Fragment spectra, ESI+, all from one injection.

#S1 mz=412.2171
**10-100%** 250.079 / 232.067 [C5H14NO9+] / 231.047 / 204.073 / 145.049 [C6H9O4+] / 133.049 [C5H9O4+] / 129.127 [C8H17O+] / 127.039 [C6H7O3+] / 115.039 [C5H7O3+] / 111.117 [C8H15+] / 109.029 [C6H5O2+] / 105.018 [C3H5O4+] / 97.029 [C5H5O2+] / 87.045 [C4H7O2+] / 87.008 [C3H3O3+] / 85.029 [C4H5O2+] / 81.034 [C5H5O+] / 73.029 [C3H5O2+] / 70.066 / 69.071 [C5H9+] / 69.034 [C4H5O+] / 57.034 [C3H5O+]
Result: Tentatively CC(C)=CCCOC1OC(COC2OCC(O)(CO)C2O)C(O)C(O)C1O or a related isomer (C17H30O10, [M+NH4]+). Likely class: Fatty Acyls. Estimated probability 0.51. Collision energy 27.5.

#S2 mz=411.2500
**10-100%** 393.242 [C19H38O6P+] / 313.273 [C19H37O3+] / 239.237 [C16H31O+] / 155.010 [C3H8O5P+] / 109.102 [C8H13+] / 98.984 [H4O4P+] / 95.086 [C7H11+] / 85.101 [C6H13+] / 83.086 [C6H11+] / 81.071 [C6H9+] / 71.086 [C5H11+] / 69.071 [C5H9+] / 67.055 [C5H7+] / 57.071 [C4H9+]
**0-10%** 123.117 [C9H15+] / 97.102 [C7H13+] / 57.034 [C3H5O+] / 55.055 [C4H7+]
Result: Likely the lipid LPA 16:0 (C19H39O7P, [M+H]+). Estimated probability 0.80. Collision energy 27.5.

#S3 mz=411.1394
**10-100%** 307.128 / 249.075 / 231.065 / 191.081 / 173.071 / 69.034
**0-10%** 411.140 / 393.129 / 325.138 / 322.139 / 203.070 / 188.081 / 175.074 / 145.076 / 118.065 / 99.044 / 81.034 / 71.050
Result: Fragments with one fitting formula: 145.076 C9H9N2+, 81.034 C5H5O+, 71.050 C4H7O+, 69.034 C4H5O+. Collision energy 27.5.

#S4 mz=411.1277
**10-100%** 411.129 [C19H23O10+ precursor] / 307.128 / 249.075 [C13H13O5+] / 231.065 [C13H11O4+] / 203.070 [C12H11O3+] / 191.081 / 175.075 [C11H11O2+]
**0-10%** 325.139 / 250.079 / 216.041 / 173.071 / 145.065 [C10H9O+] / 120.081 / 85.029 [C4H5O2+] / 81.034 [C5H5O+] / 71.050 [C4H7O+] / 70.066 / 69.034 [C4H5O+]
Result: Ion C19H23O10+, likely [M+H]+ of C19H22O10; structure open. Estimated probability 0.83. Collision energy 27.5.

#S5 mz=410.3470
**10-100%** 393.320 [C21H45O6+] / 239.148 [C10H23O6+] / 177.112 / 133.086 / 89.060 / 85.102 [C6H13+] / 71.086 [C5H11+] / 57.071 [C4H9+]
**0-10%** 243.232 / 151.096 [C6H15O4+] / 119.086 [C9H11+] / 105.070 [C8H9+] / 95.050 [C6H7O+] / 93.070 [C7H9+] / 81.070 [C6H9+] / 73.065 [C4H9O+]
Result: Tentatively 2-[2-[2-[2-(2-undecoxyethoxy)ethoxy]ethoxy]ethoxy]ethanol, CCCCCCCCCCCOCCOCCOCCOCCOCCO or a related isomer (C21H44O6, [M+NH4]+). Likely class: Organooxygen compounds. Estimated probability 0.55. Collision energy 27.5.
Chance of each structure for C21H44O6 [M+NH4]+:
  0.55 2-[2-[2-[2-(2-undecoxyethoxy)ethoxy]ethoxy]ethoxy]ethanol, CCCCCCCCCCCOCCOCCOCCOCCOCCO
  0.06 CC(C)CCCCCCCCOCCOCCOCCOCCOCCO
  0.05 CCCCCCCC(C)CCOCCOCCOCCOCCOCCO
  0.05 CCC(C)CCCCCCCOCCOCCOCCOCCOCCO
  0.29 something else

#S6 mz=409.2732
**10-100%** 409.273 [C27H37O3+ precursor] / 234.162 [C15H22O2+•] / 221.153 [C14H21O2+] / 175.112 [C12H15O+] / 165.091 [C10H13O2+] / 157.101 [C12H13+] / 147.117 [C11H15+] / 145.101 [C11H13+] / 133.101 [C10H13+] / 131.085 [C10H11+] / 121.065 [C8H9O+] / 119.086 [C9H11+] / 107.086 [C8H11+] / 105.070 [C8H9+] / 95.086 [C7H11+] / 95.050 [C6H7O+] / 93.070 [C7H9+] / 91.055 [C7H7+] / 81.070 [C6H9+] / 79.055 [C6H7+] / 67.055 [C5H7+] / 55.055 [C4H7+]
Result: Ion C27H37O3+, likely [M+H]+ of C27H36O3; structure open. Estimated probability 0.80. Collision energy 27.5.
Chance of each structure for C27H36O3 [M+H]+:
  0.23 Apo-10'-violaxanthal, CC(C=CC=O)=CC=CC=C(C)C=CC=C(C)C=CC12OC1(C)CC(O)CC2(C)C
  0.05 CC(C=CC=O)=CC=CC=C(C)C=CC=C(C)C1C=C2C(C)(C)CC(O)CC2(C)O1 (in silico)
  0.03 CC(=O)CCCC(C)(C)C(=O)C=CC(C)=CC=CC(C)=CC=CC=C(C)C=CC=O
  0.69 something else

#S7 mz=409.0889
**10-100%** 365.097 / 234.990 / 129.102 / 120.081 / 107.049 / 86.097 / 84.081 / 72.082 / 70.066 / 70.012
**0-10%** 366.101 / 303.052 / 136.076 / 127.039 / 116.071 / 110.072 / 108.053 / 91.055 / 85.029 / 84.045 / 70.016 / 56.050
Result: Fragments with one fitting formula: 136.076 C8H10NO+, 129.102 C6H13N2O+, 120.081 C8H10N+, 116.071 C5H10NO2+, 110.072 C5H8N3+, 107.049 C7H7O+, 86.097 C5H12N+, 85.029 C4H5O2+, 84.081 C5H10N+, 84.045 C4H6NO+, 72.082 C4H10N+, 70.066 C4H8N+, 56.050 C3H6N+. Collision energy 27.5.

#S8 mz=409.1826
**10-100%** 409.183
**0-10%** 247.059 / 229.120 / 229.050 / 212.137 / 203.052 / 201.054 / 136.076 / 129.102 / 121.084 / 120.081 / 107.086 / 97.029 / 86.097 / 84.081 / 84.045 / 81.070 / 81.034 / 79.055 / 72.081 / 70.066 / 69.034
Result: Precursor loses C6H12O6 to 229.120. Fragments with one fitting formula: 129.102 C6H13N2O+, 120.081 C8H10N+, 107.086 C8H11+, 97.029 C5H5O2+, 84.081 C5H10N+, 84.045 C4H6NO+, 81.070 C6H9+, 81.034 C5H5O+, 79.055 C6H7+, 72.081 C4H10N+, 70.066 C4H8N+, 69.034 C4H5O+. Ranked ion formulas (unconfirmed): C17H25N6O6+ (score 0.11, explains 86%). Collision energy 27.5.

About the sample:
Species named by the depositors: Coriandrum sativum
MS platform: Q Exactive
Study: Reference metabolome of Coriandrum sativum, several tissues, redundant spectra removed
